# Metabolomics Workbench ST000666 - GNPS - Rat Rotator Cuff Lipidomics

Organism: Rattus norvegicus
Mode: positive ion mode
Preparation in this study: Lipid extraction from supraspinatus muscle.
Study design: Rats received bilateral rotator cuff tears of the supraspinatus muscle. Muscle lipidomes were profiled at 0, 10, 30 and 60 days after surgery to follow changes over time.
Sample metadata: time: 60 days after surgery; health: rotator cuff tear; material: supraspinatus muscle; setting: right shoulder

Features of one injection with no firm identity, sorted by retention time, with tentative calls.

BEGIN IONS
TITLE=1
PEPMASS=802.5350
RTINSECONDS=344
146.981 1
184.073 10
547.469 1
571.475 1
597.484 1
601.519 4
619.467 15
645.483 1
688.493 1
715.572 3
719.543 1
743.458 14 C41H69NaO8P+ loss of C3H9N
745.521 1
745.578 3
756.550 6
757.550 3
778.544 1
786.590 21
799.979 1
802.536 100 precursor
END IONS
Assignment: Composition C44H78NNaO8P+; not identified further. Another ion of the same compound would help confirm this.

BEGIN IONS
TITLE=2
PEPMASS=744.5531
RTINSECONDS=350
184.074 26 C5H15NO4P+
311.259 1 C19H35O3+
542.491 1
597.487 14
666.485 2 C38H69NO6P+ loss of C3H10O2
725.554 5
738.512 12
742.198 1
744.552 100 precursor
END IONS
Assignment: Tentative composition C41H79NO8P+.

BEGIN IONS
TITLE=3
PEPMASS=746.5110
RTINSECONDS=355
184.074 66
185.077 18
186.079 7
359.258 6 C23H35O3+
361.272 3
386.247 2
388.261 4
605.492 3
653.550 100 C43H73O4+ loss of NO3P
744.201 3
END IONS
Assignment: Tentative composition C43H73NO7P+.

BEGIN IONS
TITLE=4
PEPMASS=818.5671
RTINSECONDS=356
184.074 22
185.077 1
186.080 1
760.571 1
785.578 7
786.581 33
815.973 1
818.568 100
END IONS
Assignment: Tentative composition C47H81NO8P+. This scan alone may not settle the call.

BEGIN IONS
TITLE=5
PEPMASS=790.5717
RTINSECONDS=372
184.072 9 C5H15NO4P+
623.501 100
649.517 9
764.519 28
790.568 40 precursor
END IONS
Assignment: Composition C46H81NO7P+; not identified further. Class: Glycerophospholipids. This scan alone may not settle the call.

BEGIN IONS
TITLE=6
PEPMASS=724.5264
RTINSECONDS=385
184.074 3
337.274 5 C21H37O3+
575.502 100 C37H67O4+ loss of C4H8NO3P
583.509 3
716.521 10
724.524 15 precursor
END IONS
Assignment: Tentative composition C41H75NO7P+.

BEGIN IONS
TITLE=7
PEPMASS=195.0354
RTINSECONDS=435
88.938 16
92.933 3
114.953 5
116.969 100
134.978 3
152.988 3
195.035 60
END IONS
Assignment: Likely inorganic or metal-containing ion.

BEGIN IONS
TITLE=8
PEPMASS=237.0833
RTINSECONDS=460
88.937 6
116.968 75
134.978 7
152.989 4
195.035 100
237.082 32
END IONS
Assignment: Reads as calcium adduct ion (CaC8H21O3S+).

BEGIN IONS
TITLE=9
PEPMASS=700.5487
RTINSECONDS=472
227.178 1
239.237 2 C16H31O+
293.227 3 C22H29+
311.235 4 C22H31O+
311.294 9 C20H39O2+
313.272 1
353.266 1
354.169 1
355.283 35 C21H39O4+
385.271 1
423.311 1
427.282 8 C27H39O4+
455.315 2 C29H43O4+
521.452 1
549.487 2 C35H65O4+ loss of C8H9NO2
577.520 3 C37H69O4+ loss of C6H5NO2
579.524 1
581.534 1
595.465 1
618.512 1
623.501 4 C41H67O4+ loss of C2H7NO2
626.528 2
642.527 2
683.520 3 C43H71O6+ loss of NH3
696.573 3
696.645 35
698.336 1
700.549 100 precursor
END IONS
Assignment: Tentative composition C43H74NO6+.

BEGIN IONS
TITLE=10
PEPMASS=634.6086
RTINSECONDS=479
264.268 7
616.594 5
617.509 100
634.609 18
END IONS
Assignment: Tentative composition C41H80NO3+. Some main peaks are unassigned, so the spectrum may be mixed.

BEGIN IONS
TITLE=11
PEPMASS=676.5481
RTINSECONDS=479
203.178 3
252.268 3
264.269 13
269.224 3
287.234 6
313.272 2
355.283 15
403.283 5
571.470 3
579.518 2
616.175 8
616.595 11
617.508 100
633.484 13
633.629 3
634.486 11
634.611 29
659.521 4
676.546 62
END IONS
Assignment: Tentative composition C41H74NO6+.

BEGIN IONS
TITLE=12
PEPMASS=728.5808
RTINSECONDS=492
145.086 1
201.163 1
203.179 1
267.210 2 C20H27+
269.224 1
285.222 2 C20H29O+
287.237 2
337.273 1
339.288 2 C21H39O3+
381.297 2
383.316 2 C23H43O4+
407.314 15 C25H43O4+
409.330 19 C25H45O4+
429.298 3 C27H41O4+
431.314 2 C27H43O4+
591.533 3 C38H71O4+ loss of C7H7NO2
593.593 2
617.599 1
618.003 1
623.500 8 C41H67O4+ loss of C4H11NO2
633.625 1
651.530 4 C43H71O4+ loss of C2H7NO2
651.647 39
711.555 6 C45H75O6+ loss of NH3
728.578 100 precursor
END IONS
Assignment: Tentative composition C45H78NO6+. This scan alone may not settle the call.

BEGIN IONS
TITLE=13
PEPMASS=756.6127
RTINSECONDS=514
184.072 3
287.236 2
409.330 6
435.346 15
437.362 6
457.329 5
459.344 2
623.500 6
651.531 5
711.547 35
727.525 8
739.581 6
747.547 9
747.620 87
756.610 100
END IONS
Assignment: Tentative composition C47H82NO6+. This scan alone may not settle the call.

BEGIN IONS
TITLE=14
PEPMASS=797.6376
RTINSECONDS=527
59.064 2
184.073 3
293.226 2
311.237 4 C22H31O+
411.346 55 C25H47O4+
455.315 14 C29H43O4+
483.344 2
623.499 2
651.532 16
720.611 5 C44H82NO6+ loss of C5H3N
737.529 3
739.585 5 C47H79O6+ loss of C2H6N2
756.612 100 C47H82NO6+ loss of C2H3N
797.636 24 precursor
END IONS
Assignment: Tentative composition C49H85N2O6+. Another ion of the same compound would help confirm this.

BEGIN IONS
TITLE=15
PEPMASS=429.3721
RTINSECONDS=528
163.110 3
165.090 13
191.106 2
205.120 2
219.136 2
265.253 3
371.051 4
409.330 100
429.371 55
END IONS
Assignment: Composition C29H49O2+; not identified further. This scan alone may not settle the call. Some main peaks are unassigned, so the spectrum may be mixed.

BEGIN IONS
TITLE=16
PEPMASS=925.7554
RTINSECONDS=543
59.063 4
279.232 2
549.483 8 C33H66NaO4+
571.463 2
573.484 7
574.488 2
575.498 38 C35H68NaO4+
576.502 3
577.513 5 C35H70NaO4+
589.480 14
590.479 3
591.495 13
597.482 7 C37H66NaO4+
599.502 6
601.520 9 C39H69O4+
614.488 3
615.494 20
617.509 14 C37H70NaO5+
835.717 3
853.724 42
867.655 2
867.700 2
867.740 2
869.717 14
871.730 7
888.760 81 C59H100O5+•
925.756 100 precursor
END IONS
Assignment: Tentative composition C60H102NaO5+. Another ion of the same compound would help confirm this.

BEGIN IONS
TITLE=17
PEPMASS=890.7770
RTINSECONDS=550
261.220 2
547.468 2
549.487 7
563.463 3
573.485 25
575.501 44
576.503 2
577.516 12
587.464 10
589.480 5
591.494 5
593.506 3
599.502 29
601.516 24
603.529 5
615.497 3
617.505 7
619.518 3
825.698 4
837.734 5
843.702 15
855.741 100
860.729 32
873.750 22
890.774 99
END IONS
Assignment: Neutral losses: NH3 to 873.750, H2O + NH3 to 855.741.

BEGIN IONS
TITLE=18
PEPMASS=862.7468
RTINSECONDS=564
259.205 2 C18H27O+
277.216 2
313.274 2 C19H37O3+
517.426 1
531.439 2 C34H59O4+
547.468 1
549.486 13 C35H65O4+
551.502 18 C35H67O4+
561.450 1
563.465 4 C35H63O5+
565.482 3 C35H65O5+
571.470 7
573.487 2 C37H65O4+
575.502 12 C37H67O4+
577.518 7 C37H69O4+
589.481 42 C37H65O5+
591.496 8 C37H67O5+
601.518 4 C39H69O4+
603.534 1
617.513 2 C39H69O5+
827.711 13 C53H95O6+ loss of H2O + NH3
839.750 1
845.722 15 C53H97O7+ loss of NH3
853.685 11
857.550 1
857.664 1
857.756 20
862.746 100 precursor
END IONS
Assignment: C53H100NO7+; most likely C53H96O7 as [M+NH4]+. No structure assigned.

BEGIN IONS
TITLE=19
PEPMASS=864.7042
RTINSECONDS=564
543.439 4 C35H59O4+
545.454 12 C35H61O4+
549.485 23 C35H65O4+
551.501 25 C35H67O4+
552.503 2
553.508 2
563.465 3
565.480 19 C35H65O5+
567.438 7 C37H59O4+
569.453 3
571.470 3
573.482 2
575.497 5
577.517 22 C37H69O4+
589.482 9 C37H65O5+
590.483 6
591.495 100 C37H67O5+
593.511 18 C37H69O5+
597.484 4 C39H65O4+
599.500 7 C39H67O4+
619.526 7 C39H71O5+
621.486 3
827.711 2
829.713 5
845.720 2
847.728 19
862.745 12
END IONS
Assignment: C55H94NO6+; most likely C55H90O6 as [M+NH4]+. No structure assigned. This scan alone may not settle the call.
